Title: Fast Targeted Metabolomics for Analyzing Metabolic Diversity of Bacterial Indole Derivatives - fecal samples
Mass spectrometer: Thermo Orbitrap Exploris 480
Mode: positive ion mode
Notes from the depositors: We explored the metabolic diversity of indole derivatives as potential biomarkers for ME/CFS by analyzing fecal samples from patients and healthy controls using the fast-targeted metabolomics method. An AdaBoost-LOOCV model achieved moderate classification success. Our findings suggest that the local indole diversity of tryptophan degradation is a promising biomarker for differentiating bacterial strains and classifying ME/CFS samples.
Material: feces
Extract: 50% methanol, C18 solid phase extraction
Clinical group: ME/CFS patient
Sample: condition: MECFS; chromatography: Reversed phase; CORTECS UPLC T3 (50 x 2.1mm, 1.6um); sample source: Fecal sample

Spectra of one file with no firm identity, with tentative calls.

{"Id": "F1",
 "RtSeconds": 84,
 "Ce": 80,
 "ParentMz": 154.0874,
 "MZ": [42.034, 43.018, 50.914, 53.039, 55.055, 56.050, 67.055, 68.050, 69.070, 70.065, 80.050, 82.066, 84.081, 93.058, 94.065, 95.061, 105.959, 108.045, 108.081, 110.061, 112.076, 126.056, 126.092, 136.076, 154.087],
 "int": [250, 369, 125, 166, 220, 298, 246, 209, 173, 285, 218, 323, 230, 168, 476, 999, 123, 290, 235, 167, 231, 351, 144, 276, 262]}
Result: Ion formula C8H12NO2+; adduct and structure open.
Assigned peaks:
- 42.034: C2H4N+
- 43.018: C2H3O+
- 53.039: C4H5+
- 55.055: C4H7+
- 56.050: C3H6N+
- 67.055: C5H7+
- 68.050: C4H6N+
- 69.070: C5H9+
- 70.065: C4H8N+
- 80.050: C5H6N+
- 82.066: C5H8N+
- 84.081: C5H10N+
- 93.058: C6H7N+•
- 94.065: C6H8N+
- 108.045: C6H6NO+
- 108.081: C7H10N+
- 110.061: C6H8NO+
- 112.076: C6H10NO+
- 126.056: C6H8NO2+
- 126.092: C7H12NO+
- 136.076: C8H10NO+
- 154.087: precursor

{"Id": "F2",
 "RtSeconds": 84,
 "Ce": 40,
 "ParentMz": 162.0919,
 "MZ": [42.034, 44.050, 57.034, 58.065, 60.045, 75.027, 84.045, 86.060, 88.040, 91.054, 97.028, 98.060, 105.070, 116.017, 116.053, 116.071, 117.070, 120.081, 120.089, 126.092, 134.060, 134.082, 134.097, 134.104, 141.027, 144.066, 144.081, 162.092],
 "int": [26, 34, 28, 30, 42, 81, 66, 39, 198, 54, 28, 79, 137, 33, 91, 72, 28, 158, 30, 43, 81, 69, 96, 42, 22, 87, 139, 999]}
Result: Ion formula C10H12NO+; adduct and structure open.
Assigned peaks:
- 42.034: C2H4N+
- 44.050: C2H6N+
- 57.034: C3H5O+
- 58.065: C3H8N+
- 60.045: C2H6NO+
- 84.045: C4H6NO+
- 86.060: C4H8NO+
- 91.054: C7H7+
- 98.060: C5H8NO+
- 105.070: C8H9+
- 117.070: C9H9+
- 120.081: C8H10N+
- 134.060: C8H8NO+
- 134.097: C9H12N+
- 144.081: C10H10N+
- 162.092: precursor

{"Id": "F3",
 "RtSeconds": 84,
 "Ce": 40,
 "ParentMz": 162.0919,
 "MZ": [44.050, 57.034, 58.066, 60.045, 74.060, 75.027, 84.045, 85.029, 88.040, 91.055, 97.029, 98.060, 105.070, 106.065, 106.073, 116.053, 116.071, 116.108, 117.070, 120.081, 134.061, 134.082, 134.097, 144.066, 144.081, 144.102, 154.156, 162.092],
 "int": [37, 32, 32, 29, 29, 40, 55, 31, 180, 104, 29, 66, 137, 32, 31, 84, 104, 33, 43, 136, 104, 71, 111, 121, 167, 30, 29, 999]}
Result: Ion formula C10H12NO+; adduct and structure open.
Assigned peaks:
- 44.050: C2H6N+
- 57.034: C3H5O+
- 58.066: C3H8N+
- 60.045: C2H6NO+
- 74.060: C3H8NO+
- 84.045: C4H6NO+
- 91.055: C7H7+
- 98.060: C5H8NO+
- 105.070: C8H9+
- 106.065: C7H8N+
- 117.070: C9H9+
- 120.081: C8H10N+
- 134.061: C8H8NO+
- 134.097: C9H12N+
- 144.081: C10H10N+
- 162.092: precursor

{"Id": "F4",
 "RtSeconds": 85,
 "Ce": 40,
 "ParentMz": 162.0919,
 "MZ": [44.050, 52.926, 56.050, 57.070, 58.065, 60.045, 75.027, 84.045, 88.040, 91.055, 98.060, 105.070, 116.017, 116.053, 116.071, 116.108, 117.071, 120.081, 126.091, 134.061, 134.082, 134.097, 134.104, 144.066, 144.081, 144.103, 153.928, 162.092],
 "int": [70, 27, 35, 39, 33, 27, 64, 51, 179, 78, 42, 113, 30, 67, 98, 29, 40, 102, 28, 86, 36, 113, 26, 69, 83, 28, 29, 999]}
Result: Ion formula C10H12NO+; adduct and structure open.
Assigned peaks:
- 44.050: C2H6N+
- 56.050: C3H6N+
- 57.070: C4H9+
- 58.065: C3H8N+
- 60.045: C2H6NO+
- 84.045: C4H6NO+
- 91.055: C7H7+
- 98.060: C5H8NO+
- 105.070: C8H9+
- 117.071: C9H9+
- 120.081: C8H10N+
- 134.061: C8H8NO+
- 134.097: C9H12N+
- 144.081: C10H10N+
- 162.092: precursor

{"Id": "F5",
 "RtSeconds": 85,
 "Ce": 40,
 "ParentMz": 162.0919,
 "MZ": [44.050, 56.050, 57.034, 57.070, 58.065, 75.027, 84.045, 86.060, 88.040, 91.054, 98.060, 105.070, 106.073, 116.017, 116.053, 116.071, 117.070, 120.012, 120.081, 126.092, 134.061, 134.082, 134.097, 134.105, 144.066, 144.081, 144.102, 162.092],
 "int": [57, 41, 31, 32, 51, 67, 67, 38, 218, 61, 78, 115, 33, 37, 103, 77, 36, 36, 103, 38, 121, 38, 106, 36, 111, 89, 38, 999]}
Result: Ion formula C10H12NO+; adduct and structure open.
Assigned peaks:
- 44.050: C2H6N+
- 56.050: C3H6N+
- 57.034: C3H5O+
- 57.070: C4H9+
- 58.065: C3H8N+
- 84.045: C4H6NO+
- 86.060: C4H8NO+
- 91.054: C7H7+
- 98.060: C5H8NO+
- 105.070: C8H9+
- 117.070: C9H9+
- 120.081: C8H10N+
- 134.061: C8H8NO+
- 134.097: C9H12N+
- 144.081: C10H10N+
- 162.092: precursor

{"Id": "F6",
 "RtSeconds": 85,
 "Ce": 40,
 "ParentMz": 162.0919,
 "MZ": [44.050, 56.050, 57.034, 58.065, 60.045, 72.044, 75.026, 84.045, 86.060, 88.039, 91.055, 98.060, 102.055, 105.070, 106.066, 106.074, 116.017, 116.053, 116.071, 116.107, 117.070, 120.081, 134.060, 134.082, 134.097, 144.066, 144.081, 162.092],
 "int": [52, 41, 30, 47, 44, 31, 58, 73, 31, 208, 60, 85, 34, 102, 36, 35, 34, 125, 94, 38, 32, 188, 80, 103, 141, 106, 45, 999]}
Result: Ion formula C10H12NO+; adduct and structure open.
Assigned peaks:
- 44.050: C2H6N+
- 56.050: C3H6N+
- 57.034: C3H5O+
- 58.065: C3H8N+
- 60.045: C2H6NO+
- 72.044: C3H6NO+
- 84.045: C4H6NO+
- 86.060: C4H8NO+
- 91.055: C7H7+
- 98.060: C5H8NO+
- 105.070: C8H9+
- 106.066: C7H8N+
- 117.070: C9H9+
- 120.081: C8H10N+
- 134.060: C8H8NO+
- 134.097: C9H12N+
- 144.081: C10H10N+
- 162.092: precursor

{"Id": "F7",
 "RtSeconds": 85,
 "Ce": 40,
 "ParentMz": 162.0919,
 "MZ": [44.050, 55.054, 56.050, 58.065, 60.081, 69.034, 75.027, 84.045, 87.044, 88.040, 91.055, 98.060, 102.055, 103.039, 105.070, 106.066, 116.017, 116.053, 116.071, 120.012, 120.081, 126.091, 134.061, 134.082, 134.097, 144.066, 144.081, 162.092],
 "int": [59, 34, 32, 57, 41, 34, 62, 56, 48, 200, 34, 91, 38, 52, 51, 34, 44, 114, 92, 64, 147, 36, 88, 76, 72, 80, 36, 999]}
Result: Ion formula C10H12NO+; adduct and structure open.

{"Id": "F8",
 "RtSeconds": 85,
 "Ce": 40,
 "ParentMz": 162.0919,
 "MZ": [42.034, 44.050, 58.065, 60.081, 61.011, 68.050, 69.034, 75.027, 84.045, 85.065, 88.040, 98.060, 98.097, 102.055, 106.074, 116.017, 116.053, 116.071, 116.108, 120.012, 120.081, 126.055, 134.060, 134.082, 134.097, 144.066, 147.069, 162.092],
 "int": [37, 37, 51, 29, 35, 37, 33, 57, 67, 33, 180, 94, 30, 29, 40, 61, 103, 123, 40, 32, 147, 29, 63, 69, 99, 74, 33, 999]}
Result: Ion formula C10H12NO+; adduct and structure open.

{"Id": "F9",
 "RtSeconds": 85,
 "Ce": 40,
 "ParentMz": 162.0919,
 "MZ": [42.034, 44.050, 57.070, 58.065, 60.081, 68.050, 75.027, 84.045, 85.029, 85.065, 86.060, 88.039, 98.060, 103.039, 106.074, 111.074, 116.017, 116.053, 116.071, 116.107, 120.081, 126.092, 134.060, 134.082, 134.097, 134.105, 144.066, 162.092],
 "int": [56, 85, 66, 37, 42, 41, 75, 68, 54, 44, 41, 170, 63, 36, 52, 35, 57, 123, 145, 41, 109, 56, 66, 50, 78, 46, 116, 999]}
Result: Ion formula C10H12NO+; adduct and structure open.

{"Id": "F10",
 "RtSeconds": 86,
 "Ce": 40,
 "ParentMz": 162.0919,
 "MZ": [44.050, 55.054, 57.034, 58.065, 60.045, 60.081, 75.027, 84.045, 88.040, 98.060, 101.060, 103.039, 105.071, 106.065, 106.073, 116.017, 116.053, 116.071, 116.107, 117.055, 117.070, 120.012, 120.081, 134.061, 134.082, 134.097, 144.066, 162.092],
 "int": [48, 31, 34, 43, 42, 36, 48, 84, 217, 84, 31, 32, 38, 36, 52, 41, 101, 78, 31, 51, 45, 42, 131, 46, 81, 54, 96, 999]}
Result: Ion formula C10H12NO+; adduct and structure open.

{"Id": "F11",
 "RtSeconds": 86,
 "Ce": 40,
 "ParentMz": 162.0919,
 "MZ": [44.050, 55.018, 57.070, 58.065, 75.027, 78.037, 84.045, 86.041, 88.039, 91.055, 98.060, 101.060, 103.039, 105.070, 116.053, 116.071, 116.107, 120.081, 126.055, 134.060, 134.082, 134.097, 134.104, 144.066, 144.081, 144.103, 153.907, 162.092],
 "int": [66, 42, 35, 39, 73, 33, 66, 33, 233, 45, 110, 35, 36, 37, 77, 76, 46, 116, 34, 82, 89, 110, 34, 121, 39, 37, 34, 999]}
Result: Ion formula C10H12NO+; adduct and structure open.

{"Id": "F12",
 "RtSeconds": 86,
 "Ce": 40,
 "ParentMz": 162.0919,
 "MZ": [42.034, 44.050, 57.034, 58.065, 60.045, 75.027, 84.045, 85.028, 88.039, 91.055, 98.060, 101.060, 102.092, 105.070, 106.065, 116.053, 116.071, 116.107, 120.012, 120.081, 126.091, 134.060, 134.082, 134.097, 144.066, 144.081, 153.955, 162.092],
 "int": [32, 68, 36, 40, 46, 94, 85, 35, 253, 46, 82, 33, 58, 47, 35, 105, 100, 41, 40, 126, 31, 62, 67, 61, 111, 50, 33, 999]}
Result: Ion formula C10H12NO+; adduct and structure open.

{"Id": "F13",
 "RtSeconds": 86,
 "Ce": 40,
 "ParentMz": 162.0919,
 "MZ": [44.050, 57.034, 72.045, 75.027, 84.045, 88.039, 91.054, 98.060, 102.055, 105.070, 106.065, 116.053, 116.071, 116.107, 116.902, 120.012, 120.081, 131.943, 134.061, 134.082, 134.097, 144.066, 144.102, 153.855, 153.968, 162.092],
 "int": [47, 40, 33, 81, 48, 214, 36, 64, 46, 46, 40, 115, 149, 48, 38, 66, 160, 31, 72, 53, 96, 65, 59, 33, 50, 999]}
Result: Ion formula C10H12NO+; adduct and structure open.

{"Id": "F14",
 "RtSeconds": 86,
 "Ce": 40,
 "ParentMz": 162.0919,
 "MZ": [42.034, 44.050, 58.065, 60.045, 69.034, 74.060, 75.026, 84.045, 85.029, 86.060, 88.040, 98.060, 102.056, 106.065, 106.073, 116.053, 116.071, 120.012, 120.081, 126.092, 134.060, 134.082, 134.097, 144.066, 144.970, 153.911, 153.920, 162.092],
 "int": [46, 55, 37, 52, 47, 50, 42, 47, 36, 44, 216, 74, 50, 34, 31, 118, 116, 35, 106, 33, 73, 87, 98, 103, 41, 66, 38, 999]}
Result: Ion formula C10H12NO+; adduct and structure open.

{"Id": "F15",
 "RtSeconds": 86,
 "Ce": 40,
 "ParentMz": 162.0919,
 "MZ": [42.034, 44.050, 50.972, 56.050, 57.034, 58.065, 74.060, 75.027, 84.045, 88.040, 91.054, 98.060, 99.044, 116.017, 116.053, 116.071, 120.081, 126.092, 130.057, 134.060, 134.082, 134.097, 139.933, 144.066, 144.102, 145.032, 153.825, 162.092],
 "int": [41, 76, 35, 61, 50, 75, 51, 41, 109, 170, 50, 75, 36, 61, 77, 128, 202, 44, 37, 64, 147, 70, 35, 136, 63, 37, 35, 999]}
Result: Ion formula probably C10H12NO+.

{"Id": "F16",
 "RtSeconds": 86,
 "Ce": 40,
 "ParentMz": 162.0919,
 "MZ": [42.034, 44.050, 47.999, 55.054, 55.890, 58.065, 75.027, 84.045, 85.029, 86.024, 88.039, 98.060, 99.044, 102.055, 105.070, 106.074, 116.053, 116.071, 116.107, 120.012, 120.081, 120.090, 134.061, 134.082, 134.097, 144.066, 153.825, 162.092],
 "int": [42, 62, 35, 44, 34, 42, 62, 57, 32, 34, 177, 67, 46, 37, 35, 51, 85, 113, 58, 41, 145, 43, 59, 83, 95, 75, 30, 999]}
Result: Ion formula C10H12NO+; adduct and structure open.

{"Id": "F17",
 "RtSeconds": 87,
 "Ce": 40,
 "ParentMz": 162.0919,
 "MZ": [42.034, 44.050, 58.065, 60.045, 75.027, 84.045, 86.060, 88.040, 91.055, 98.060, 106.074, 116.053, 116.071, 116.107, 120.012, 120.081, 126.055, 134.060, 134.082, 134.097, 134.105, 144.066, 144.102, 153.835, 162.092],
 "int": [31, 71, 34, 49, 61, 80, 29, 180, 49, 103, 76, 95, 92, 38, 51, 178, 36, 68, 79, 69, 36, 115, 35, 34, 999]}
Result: Ion formula C10H12NO+; adduct and structure open.

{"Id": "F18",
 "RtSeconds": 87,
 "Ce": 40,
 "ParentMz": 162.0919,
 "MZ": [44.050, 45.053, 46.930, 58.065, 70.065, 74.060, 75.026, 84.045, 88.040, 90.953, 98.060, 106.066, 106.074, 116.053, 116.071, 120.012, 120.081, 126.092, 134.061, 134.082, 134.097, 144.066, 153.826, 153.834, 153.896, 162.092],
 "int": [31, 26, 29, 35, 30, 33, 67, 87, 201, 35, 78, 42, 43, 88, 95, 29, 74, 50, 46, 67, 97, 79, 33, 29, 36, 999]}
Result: Ion formula C10H12NO+; adduct and structure open.

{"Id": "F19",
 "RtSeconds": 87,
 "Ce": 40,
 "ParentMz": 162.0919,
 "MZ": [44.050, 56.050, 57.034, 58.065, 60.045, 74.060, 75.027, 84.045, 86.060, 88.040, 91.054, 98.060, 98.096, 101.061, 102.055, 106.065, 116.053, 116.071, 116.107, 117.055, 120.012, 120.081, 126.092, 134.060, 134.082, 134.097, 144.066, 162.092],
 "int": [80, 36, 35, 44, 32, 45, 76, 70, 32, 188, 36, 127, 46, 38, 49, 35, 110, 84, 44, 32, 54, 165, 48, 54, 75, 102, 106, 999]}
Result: Likely formula C10H11NO ([M+H]+, ion C10H12NO+).
